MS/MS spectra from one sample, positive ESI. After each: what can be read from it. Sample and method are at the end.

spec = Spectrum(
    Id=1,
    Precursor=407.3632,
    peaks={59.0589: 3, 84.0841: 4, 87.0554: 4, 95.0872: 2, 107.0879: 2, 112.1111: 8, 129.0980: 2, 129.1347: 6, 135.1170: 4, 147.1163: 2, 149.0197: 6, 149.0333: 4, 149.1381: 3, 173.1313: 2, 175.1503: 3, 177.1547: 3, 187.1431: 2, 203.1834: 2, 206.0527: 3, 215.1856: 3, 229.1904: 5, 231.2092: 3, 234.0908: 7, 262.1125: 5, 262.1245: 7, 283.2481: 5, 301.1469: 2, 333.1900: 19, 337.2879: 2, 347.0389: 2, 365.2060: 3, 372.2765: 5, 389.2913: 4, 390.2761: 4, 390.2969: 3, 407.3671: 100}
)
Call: Small ions: 147.1163 C11H15+, 135.1170 C10H15+, 112.1111 C7H14N+, 87.0554 C3H7N2O+. It comes off at 3.6 min.

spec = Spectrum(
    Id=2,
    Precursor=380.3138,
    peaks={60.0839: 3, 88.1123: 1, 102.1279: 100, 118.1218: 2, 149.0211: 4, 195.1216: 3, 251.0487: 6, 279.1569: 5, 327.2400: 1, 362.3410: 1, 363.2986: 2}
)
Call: Candidate ion formulas, none certain: C23H42NO3+ (score 0.38, explains 49%). Small ions: 102.1279 C6H16N+. It comes off at 3.6 min.

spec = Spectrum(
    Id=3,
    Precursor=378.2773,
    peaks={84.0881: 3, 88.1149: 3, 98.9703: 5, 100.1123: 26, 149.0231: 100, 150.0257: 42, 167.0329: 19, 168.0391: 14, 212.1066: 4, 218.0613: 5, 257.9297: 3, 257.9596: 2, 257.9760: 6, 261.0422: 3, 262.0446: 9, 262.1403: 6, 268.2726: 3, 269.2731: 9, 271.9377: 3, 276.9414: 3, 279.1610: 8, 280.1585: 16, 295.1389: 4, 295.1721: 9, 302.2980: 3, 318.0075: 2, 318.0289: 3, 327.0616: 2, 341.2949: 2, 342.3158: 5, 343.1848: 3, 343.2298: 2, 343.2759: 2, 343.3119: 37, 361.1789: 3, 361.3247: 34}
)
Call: Small ions: 168.0391 C6H6N3O3+, 100.1123 C6H14N+. It comes off at 3.7 min.

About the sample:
Sample origin: Homo sapiens
Material: cultured hepatoma cells
Treatment: oleic acid 200 uM
Genotype: PPP1R3B knockdown (shRNA 2640)
Method: positive mode QTOF lipidomics
Strain: HuH-7 Lok
Medium: delipidated serum DMEM
Time: 24 h
Dataset: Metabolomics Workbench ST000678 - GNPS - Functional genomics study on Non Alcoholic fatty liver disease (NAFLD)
